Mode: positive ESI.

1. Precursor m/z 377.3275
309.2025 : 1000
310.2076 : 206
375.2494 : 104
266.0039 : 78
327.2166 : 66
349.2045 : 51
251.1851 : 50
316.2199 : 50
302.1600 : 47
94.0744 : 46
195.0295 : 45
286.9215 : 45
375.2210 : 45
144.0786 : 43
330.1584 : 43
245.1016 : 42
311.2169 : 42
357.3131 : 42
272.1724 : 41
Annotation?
Ion formula probably C21H45O5+. A better scan would help confirm this. Some main peaks are unassigned, so the spectrum may be mixed. It comes off at 6.9 min.

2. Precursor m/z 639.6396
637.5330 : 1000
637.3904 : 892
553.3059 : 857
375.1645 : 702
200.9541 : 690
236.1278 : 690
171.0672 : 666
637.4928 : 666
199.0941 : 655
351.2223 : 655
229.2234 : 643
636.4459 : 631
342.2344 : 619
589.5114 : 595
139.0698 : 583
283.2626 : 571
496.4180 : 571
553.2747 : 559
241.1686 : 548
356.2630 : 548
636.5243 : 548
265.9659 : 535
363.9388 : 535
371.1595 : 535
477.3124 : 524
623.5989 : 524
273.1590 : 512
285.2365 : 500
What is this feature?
Ion formula probably C40H83N2O3+. This ion alone may not settle the call. It comes off at 10.2 min.

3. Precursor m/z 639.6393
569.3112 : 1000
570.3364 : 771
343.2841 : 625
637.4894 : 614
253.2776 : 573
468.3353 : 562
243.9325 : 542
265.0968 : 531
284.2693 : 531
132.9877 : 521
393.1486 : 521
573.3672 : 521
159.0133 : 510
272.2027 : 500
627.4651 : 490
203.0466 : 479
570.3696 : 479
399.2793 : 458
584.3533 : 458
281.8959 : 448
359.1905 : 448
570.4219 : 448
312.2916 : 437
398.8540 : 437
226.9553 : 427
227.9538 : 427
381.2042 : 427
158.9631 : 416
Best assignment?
Ion formula probably C40H83N2O3+. This ion alone may not settle the call. It comes off at 10.7 min.

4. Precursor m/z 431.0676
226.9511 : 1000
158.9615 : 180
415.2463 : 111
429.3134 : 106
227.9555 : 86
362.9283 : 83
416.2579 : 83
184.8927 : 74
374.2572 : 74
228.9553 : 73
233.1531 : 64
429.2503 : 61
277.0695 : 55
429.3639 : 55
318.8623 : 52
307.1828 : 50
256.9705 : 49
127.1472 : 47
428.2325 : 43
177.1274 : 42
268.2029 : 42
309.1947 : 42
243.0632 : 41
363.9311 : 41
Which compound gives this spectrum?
Likely inorganic or metal-containing ion. A better scan would help confirm this. It comes off at 11.4 min.

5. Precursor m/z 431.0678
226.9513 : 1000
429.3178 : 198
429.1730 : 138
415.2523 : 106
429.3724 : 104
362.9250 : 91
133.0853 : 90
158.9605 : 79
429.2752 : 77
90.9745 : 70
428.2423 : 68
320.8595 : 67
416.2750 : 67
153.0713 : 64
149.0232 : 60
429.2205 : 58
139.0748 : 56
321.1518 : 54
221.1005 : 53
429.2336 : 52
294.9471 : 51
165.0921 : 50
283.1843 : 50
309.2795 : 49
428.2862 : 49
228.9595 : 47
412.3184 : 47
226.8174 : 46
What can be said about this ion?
Likely inorganic or metal-containing ion. A better scan would help confirm this. It comes off at 11.5 min.

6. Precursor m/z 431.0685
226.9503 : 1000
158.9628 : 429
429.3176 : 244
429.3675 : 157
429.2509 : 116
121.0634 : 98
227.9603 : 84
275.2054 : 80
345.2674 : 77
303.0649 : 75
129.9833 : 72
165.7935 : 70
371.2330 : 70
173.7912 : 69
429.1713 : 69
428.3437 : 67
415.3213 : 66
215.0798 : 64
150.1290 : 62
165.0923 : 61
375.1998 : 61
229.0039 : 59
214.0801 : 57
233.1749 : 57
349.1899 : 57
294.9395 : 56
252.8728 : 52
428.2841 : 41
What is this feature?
Likely inorganic or metal-containing ion. A better scan would help confirm this. It comes off at 11.5 min.

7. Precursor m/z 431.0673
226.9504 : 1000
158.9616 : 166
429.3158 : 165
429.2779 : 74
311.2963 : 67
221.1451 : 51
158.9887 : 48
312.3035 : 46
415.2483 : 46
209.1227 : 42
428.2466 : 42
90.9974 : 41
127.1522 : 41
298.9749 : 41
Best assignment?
Likely inorganic or metal-containing ion. A better scan would help confirm this. It comes off at 12.0 min.

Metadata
Organism or sample type: Cyanobacteria
Mass spectrometer: maXis
Preparation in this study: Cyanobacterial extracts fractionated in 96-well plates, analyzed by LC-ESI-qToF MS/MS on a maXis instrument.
Sample: method: LC-ESI-qToF MS/MS, maXis
Project: Cyanobacteria
